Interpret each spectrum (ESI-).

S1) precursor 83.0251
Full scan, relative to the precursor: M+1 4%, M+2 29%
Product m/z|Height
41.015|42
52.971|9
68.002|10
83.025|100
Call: Ion C3H3N2O-, likely [M-H]- of C3H4N2O; structure open. (p = 0.78). RT = 1.0 min CE 77.
Peak formulas, by exact mass: 68.002: C2N2O-•; 83.025: C3H3N2O- precursor
Ranked candidates for C3H4N2O [M-H]-: 0.28 1,3-Dihydroimidazol-2-one, O=c1[nH]cc[nH]1; 0.04 Cyanoacetamide, N#CCC(N)=O; 0.68 something else

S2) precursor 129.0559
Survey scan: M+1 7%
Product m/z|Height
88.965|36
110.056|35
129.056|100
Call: The ion is C6H9O3-. This scan alone may not settle the call. RT = 1.0 min CE 77.

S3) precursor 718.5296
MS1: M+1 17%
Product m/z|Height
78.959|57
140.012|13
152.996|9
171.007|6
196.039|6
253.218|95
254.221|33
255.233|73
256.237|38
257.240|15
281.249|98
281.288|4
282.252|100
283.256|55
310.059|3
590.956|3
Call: Tentative composition C39H75NO8P-. The selected precursor is its M+2 isotope peak. (p = 0.58). RT = 1.0 min CE 77.

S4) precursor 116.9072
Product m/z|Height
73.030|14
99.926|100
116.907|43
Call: The ion is CCl3-. RT = 1.0 min CE 77.

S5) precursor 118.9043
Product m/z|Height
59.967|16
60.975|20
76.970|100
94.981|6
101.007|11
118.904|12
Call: Likely inorganic or metal-containing ion. (p = 0.80) The spectrum may be mixed. RT = 1.0 min CE 77.

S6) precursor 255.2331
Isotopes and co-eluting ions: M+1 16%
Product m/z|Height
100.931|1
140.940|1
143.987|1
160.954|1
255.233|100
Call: The ion is C16H31O2-. May be an in-source fragment. RT = 1.1 min CE 77.

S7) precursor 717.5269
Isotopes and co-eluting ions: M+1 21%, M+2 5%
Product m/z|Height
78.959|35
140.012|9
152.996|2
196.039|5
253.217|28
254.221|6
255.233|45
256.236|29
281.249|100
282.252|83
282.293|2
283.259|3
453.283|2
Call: Probably PE 34:1, C39H76NO8P, as [M-H]-. The selected precursor is its M+1 isotope peak. (p = 0.79). RT = 1.1 min CE 77.

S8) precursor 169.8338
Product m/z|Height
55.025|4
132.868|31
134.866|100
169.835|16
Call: Likely inorganic or metal-containing ion. This scan alone may not settle the call. (p = 0.78). RT = 1.1 min CE 77.

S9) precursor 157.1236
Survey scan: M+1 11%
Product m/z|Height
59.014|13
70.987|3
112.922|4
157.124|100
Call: Ion C9H17O2-, likely [M-H]- of C9H18O2; structure open. (p = 0.88). RT = 1.1 min CE 77.
Peak formulas, by exact mass: 59.014: C2H3O2-; 157.124: C9H17O2- precursor
Ranked candidates for C9H18O2 [M-H]-: 0.28 Heptyl acetate, CCCCCCCOC(C)=O; 0.72 something else

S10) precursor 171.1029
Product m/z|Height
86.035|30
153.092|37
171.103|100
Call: Ion C9H15O3-, likely [M-H]- of C9H16O3; structure open. This scan alone may not settle the call. (p = 0.75) The spectrum may be mixed. RT = 1.1 min CE 77.
Peak formulas, by exact mass: 153.092: C9H13O2-; 171.103: C9H15O3- precursor
Ranked candidates for C9H16O3 [M-H]-: 0.26 Hexacyclonate, O=C(O)CC1(CO)CCCCC1; 0.05 4,5-dihydroxy-2,2,3,3-tetramethylcyclopentan-1-one, CC1(C)C(=O)C(O)C(O)C1(C)C; 0.04 CC1(C)CC2CC(O)OC2C1O; 0.65 something else

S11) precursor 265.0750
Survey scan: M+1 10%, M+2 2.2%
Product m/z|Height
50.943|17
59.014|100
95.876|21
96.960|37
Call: Tentative composition C10H17O6S-. (p = 0.71). RT = 1.1 min CE 77.
Peak formulas, by exact mass: 59.014: C2H3O2-; 96.960: HO4S-

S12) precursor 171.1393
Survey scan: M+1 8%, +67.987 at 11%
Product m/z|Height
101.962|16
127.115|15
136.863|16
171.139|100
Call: Tentative composition C10H19O2-. RT = 1.1 min CE 77.

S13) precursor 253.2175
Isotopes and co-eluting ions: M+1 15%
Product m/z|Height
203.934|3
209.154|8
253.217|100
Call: Ion C16H29O2-, likely [M-H]- of C16H30O2; structure open. This scan alone may not settle the call. (p = 0.73). RT = 1.1 min CE 77.
Peak formulas, by exact mass: 209.154: C13H21O2-; 253.217: C16H29O2- precursor

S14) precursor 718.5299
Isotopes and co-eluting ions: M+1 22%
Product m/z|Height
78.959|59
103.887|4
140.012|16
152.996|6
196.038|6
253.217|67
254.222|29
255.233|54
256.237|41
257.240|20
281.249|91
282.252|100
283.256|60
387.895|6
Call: The ion is C39H75NO8P-. Likely class: Glycerophospholipids. The selected precursor is its M+2 isotope peak. (p = 0.95). RT = 1.1 min CE 77.

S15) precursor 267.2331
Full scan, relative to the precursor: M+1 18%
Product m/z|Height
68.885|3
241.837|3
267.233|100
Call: The ion is C17H31O2-. This scan alone may not settle the call. RT = 1.1 min CE 77.

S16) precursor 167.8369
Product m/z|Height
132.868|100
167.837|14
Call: Likely inorganic or metal-containing ion. (p = 0.65). RT = 1.1 min CE 77.

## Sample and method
Sample origin: Escherichia coli
Mass spectrometer: Thermo Orbitrap Exploris 240
Dose: 4x MIC
Strain: clinical isolate
Material: bacterial cell pellet
Time: 2 h
Title: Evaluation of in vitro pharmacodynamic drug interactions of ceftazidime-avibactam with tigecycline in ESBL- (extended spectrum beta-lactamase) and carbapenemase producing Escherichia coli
